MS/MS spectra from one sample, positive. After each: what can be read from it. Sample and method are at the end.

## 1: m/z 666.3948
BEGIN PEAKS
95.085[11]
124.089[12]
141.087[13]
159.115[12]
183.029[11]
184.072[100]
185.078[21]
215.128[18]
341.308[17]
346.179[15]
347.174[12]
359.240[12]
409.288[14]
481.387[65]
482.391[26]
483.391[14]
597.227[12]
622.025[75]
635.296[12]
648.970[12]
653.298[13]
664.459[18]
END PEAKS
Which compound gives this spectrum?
Best ion formula, uncertain: C32H61NO11P+. This spectrum alone may not be enough to confirm it. (p = 0.56). tR 7.9 min.
Assigned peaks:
  481.387 C29H53O5+
  359.240 C19H35O6+
  347.174 C20H28O3P+
  346.179 C23H24NO2+
  215.128 C11H19O4+
  159.115 C12H15+
  95.085 C7H11+

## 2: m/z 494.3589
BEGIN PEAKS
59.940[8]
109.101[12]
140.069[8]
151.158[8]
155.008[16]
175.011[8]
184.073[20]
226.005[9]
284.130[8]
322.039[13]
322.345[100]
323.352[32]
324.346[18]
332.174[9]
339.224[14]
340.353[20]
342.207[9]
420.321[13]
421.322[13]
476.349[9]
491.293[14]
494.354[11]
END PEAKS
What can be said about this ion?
Best ion formula, uncertain: C25H53NO6P+. (p = 0.89). tR 8.0 min.
Assigned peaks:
  494.354 C25H53NO6P+ precursor
  476.349 C25H51NO5P+ (loss of H2O)
  420.321 C22H47NO4P+ (loss of C3H6O2)
  340.353 C22H46NO+
  322.345 C22H44N+
  155.008 C3H8O5P+
  140.069 C7H10NO2+
  109.101 C8H13+

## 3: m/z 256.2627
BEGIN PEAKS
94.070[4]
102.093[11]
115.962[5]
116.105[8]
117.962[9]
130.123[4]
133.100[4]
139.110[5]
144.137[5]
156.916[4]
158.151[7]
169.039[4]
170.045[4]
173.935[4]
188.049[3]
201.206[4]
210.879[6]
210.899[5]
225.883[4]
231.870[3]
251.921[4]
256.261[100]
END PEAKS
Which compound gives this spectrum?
Best ion formula, uncertain: C16H34NO+. tR 8.0 min.

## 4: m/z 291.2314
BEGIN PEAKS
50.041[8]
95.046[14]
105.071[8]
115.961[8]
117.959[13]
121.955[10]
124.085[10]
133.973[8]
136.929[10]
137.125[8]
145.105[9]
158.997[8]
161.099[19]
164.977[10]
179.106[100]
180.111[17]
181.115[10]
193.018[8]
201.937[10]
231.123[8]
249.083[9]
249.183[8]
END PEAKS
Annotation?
Best ion formula, uncertain: C19H31O2+. Much of the strong signal is not assigned to this ion. tR 8.1 min.

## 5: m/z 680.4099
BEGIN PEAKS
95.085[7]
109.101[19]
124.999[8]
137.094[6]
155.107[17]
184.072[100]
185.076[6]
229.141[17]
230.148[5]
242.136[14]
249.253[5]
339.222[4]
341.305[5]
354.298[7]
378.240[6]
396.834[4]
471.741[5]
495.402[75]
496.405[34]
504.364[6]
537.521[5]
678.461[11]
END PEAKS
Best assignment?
A weak lead: PS 27:1;O, C33H62NO11P, [M+H]+. (p = 0.64). tR 8.1 min.
Assigned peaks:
  504.364 C30H50NO5+
  495.402 C30H55O5+
  378.240 C18H37NO5P+
  354.298 C21H40NO3+
  242.136 C12H20NO4+
  229.141 C12H21O4+
  137.094 C9H13O+
  124.999 C2H6O4P+
  109.101 C8H13+
  95.085 C7H11+

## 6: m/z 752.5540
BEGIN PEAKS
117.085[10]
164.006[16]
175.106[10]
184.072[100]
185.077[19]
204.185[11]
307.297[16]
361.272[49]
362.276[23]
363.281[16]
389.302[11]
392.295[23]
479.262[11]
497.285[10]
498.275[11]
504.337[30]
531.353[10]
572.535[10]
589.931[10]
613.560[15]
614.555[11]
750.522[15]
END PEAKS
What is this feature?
Best ion formula, uncertain: C43H79NO7P+. (p = 0.56). tR 8.2 min.
Assigned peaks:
  572.535 C38H70NO2+
  389.302 C25H41O3+
  361.272 C23H37O3+
  307.297 C21H39O+

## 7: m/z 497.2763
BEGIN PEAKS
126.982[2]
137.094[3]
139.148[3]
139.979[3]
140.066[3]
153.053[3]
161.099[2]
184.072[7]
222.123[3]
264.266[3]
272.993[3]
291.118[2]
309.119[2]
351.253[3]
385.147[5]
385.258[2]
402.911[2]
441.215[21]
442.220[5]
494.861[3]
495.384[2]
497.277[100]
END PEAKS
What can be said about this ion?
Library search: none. No formula scored well. Losses from the precursor: C4H8 to 441.215. Small ions: 139.148 C10H19+. tR 8.3 min.

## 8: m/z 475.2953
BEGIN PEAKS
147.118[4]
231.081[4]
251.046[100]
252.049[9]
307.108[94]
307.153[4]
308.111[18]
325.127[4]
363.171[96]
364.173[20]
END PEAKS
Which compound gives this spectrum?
C28H44O4P+; most likely C28H43O4P as [M+H]+. No structure assigned. Likely class: Organic phosphoric acids and derivatives. (p = 0.88). tR 8.3 min.
Assigned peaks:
  363.171 C20H28O4P+
  307.108 C16H20O4P+
Candidates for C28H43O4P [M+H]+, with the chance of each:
  bis(2,4-ditert-butylphenyl) hydrogen phosphate, CC(C)(C)c1ccc(OP(=O)(O)Oc2ccc(C(C)(C)C)cc2C(C)(C)C)c(C(C)(C)C)c1: 0.30
  bis(2,6-ditert-butylphenyl) hydrogen phosphate, CC(C)(C)c1cccc(C(C)(C)C)c1OP(=O)(O)Oc1c(C(C)(C)C)cccc1C(C)(C)C: 0.07
  CC(C)(C)CC(C)(C)c1ccc(OP(=O)(O)Oc2ccc(C(C)(C)CC(C)(C)C)cc2)cc1: 0.04
  bis(3,5-ditert-butylphenyl) hydrogen phosphate, CC(C)(C)c1cc(OP(=O)(O)Oc2cc(C(C)(C)C)cc(C(C)(C)C)c2)cc(C(C)(C)C)c1: 0.03
  other: 0.56

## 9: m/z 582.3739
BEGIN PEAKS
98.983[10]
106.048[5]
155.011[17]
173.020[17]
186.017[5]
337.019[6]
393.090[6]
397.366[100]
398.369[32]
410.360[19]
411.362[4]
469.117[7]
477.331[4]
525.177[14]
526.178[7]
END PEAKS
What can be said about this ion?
A weak lead: LPS 22:0, C28H56NO9P, [M+H]+. (p = 0.65). tR 8.5 min.
Assigned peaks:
  477.331 C25H50O6P+
  410.360 C25H48NO3+
  397.366 C25H49O3+
  173.020 C3H10O6P+
  106.048 C3H8NO3+
  98.983 H4O4P+

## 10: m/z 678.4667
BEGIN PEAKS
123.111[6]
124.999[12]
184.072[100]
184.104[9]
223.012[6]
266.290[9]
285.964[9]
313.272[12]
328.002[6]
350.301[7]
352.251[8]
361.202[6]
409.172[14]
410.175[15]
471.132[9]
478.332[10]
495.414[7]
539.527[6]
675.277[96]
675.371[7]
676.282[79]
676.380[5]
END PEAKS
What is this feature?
Best ion formula, uncertain: C35H69NO9P+. This scan alone may not settle the call. Much of the strong signal is not assigned to this ion. tR 8.5 min.

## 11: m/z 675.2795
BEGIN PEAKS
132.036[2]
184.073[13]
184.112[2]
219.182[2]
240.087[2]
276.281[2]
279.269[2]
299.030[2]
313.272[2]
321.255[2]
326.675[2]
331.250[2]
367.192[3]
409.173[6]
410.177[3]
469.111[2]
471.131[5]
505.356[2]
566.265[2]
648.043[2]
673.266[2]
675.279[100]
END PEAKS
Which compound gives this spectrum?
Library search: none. No formula scored well. tR 8.5 min.

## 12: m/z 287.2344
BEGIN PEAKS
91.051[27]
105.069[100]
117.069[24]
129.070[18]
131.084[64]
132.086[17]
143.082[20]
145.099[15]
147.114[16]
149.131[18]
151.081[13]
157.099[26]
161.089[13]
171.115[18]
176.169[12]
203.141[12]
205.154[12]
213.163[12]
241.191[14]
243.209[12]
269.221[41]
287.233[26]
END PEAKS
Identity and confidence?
Best ion formula, uncertain: C20H31O+. (p = 0.84). tR 8.6 min.
Assigned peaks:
  287.233 C20H31O+ precursor
  243.209 C18H27+ (loss of C2H4O)
  213.163 C16H21+ (loss of C4H10O)
  203.141 C14H19O+ (loss of C6H12)
  171.115 C13H15+
  157.099 C12H13+
  149.131 C11H17+
  145.099 C11H13+
  131.084 C10H11+
  129.070 C10H9+
  117.069 C9H9+
  105.069 C8H9+

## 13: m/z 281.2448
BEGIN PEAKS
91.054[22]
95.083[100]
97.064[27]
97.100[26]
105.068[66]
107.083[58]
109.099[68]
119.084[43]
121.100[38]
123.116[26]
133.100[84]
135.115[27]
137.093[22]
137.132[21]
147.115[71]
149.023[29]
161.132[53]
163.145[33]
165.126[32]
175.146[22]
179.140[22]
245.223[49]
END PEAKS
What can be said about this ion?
Ion formula C18H33O2+; adduct and structure open. (p = 1.00). tR 8.7 min.
Assigned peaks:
  165.126 C11H17O+
  147.115 C11H15+
  137.132 C10H17+
  135.115 C10H15+
  133.100 C10H13+
  123.116 C9H15+
  121.100 C9H13+
  119.084 C9H11+
  105.068 C8H9+
  97.100 C7H13+
  97.064 C6H9O+
  91.054 C7H7+

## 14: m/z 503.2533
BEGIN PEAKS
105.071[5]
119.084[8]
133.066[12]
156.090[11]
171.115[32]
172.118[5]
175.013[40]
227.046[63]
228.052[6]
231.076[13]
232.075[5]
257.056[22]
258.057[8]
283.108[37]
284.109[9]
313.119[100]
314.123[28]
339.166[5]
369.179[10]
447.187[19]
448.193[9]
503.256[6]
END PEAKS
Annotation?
Best ion formula, uncertain: C28H40O6P+. (p = 0.52). tR 8.7 min.
Assigned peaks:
  503.256 C28H40O6P+ precursor
  369.179 C19H30O5P+
  313.119 C15H22O5P+
  283.108 C14H20O4P+
  231.076 C10H16O4P+
  227.046 C10H12O4P+
  175.013 C6H8O4P+
  171.115 C13H15+
  119.084 C9H11+

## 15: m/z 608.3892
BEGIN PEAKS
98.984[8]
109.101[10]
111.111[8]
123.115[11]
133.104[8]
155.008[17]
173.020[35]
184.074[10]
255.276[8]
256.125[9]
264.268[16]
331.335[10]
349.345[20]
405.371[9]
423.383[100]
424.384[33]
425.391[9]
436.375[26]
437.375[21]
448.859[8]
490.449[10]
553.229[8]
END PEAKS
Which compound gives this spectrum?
A weak lead: LPS 24:1, C30H58NO9P, [M+H]+. (p = 0.61). tR 8.7 min.
Assigned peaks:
  436.375 C27H50NO3+
  423.383 C27H51O3+
  405.371 C27H49O2+
  349.345 C24H45O+
  331.335 C24H43+
  264.268 C18H34N+
  173.020 C3H10O6P+
  155.008 C3H8O5P+
  109.101 C8H13+
  98.984 H4O4P+

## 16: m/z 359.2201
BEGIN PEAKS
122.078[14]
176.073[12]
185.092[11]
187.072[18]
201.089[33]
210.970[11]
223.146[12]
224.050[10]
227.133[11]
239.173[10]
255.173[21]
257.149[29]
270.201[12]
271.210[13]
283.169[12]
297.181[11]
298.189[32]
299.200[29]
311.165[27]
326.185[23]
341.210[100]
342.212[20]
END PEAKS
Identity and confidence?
C22H31O4+; most likely C22H30O4 as [M+H]+. No structure assigned. (p = 0.80). tR 8.8 min.
Assigned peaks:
  341.210 C22H29O3+ (loss of H2O)
  299.200 C20H27O2+ (loss of C2H4O2)
  297.181 C20H25O2+ (loss of C2H6O2)
  283.169 C19H23O2+ (loss of C3H8O2)
  255.173 C18H23O+
  223.146 C17H19+
  201.089 C13H13O2+
Candidates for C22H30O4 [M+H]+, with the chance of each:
  Canrenoic acid, CC12CCC(=O)C=C1C=CC1C2CCC2(C)C1CCC2(O)CCC(=O)O: 0.07
  delta(9)-Tetrahydrocannabinolic acid, CCCCCc1cc2c(c(O)c1C(=O)O)C1C=C(C)CCC1C(C)(C)O2: 0.04
  CCCCCc1cc2c(c(O)c1C(C)=O)C1C3C(CCC3(O)O2)C1(C)C: 0.03
  other: 0.86

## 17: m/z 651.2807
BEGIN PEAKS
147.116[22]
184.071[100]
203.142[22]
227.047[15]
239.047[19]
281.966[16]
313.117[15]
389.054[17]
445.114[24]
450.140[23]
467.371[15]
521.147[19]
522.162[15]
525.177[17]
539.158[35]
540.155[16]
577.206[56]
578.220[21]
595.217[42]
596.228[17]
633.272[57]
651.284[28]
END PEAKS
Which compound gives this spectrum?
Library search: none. Candidate ion formulas, none certain: C34H40FN4O8+ 0.68. Top candidate: [M+H]+ of C34H39FN4O8. Assuming C34H40FN4O8+: fragment formulas: 633.272 C34H38FN4O7+, 595.217 C30H32FN4O8+, 578.220 C32H33FNO8+, 577.206 C30H30FN4O7+, 539.158 C26H24FN4O8+, 522.162 C27H25FN3O7+, 521.147 C26H22FN4O7+, 389.054 C21H10FN2O5+, 147.116 C11H15+. Losses from the precursor: C4H8 to 595.217. tR 8.9 min.

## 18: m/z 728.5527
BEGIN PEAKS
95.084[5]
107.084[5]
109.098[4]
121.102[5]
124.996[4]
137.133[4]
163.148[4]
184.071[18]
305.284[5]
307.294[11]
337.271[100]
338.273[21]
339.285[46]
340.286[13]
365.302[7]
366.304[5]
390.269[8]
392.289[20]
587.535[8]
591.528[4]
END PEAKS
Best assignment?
Ion formula C41H79NO7P+; adduct and structure open. This scan alone may not settle the call. (p = 0.97). tR 9.0 min.
Assigned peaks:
  587.535 C39H71O3+
  392.289 C20H43NO4P+
  365.302 C23H41O3+
  339.285 C21H39O3+
  337.271 C21H37O3+
  305.284 C21H37O+
  163.148 C12H19+
  137.133 C10H17+
  121.102 C9H13+
  107.084 C8H11+
  95.084 C7H11+

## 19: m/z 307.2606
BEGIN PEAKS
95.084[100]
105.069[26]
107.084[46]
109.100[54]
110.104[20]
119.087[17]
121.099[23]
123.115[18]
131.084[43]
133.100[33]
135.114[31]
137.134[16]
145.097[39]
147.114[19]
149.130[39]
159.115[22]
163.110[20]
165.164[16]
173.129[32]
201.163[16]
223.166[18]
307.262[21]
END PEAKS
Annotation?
Ion formula C20H35O2+; adduct and structure open. This scan alone may not settle the call. (p = 0.97). tR 9.1 min.
Assigned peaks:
  307.262 C20H35O2+ precursor
  163.110 C11H15O+
  159.115 C12H15+
  133.100 C10H13+
  131.084 C10H11+
  123.115 C9H15+
  109.100 C8H13+
  107.084 C8H11+
  105.069 C8H9+
  95.084 C7H11+

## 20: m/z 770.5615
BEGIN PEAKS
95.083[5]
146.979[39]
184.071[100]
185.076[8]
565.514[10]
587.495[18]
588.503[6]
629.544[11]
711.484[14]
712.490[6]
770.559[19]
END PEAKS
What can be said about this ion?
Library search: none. No formula scored well. Losses from the precursor: C3H9N to 711.484, C2H8NO4P to 629.544. tR 9.1 min.

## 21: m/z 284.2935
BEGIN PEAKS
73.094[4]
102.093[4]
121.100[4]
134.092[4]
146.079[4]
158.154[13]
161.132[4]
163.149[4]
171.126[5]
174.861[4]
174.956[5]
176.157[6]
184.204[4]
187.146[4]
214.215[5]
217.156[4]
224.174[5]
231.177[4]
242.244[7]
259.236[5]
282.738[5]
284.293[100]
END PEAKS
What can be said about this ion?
Best ion formula, uncertain: C18H38NO+. tR 9.2 min.

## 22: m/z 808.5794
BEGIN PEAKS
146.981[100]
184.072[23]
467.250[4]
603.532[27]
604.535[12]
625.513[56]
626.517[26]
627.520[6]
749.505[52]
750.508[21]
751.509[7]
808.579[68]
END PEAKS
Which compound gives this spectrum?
Ion formula C44H84NNaO8P+; adduct and structure open. (p = 0.95). tR 9.4 min.
Assigned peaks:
  808.579 C44H84NNaO8P+ precursor
  749.505 C41H75NaO8P+ (loss of C3H9N)
  467.250 C23H41NaO6P+
  146.981 C2H5NaO4P+

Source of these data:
Organism: Homo sapiens
Acquired on: maXis
Sample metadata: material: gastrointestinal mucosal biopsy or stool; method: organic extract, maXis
Study: Human dataset
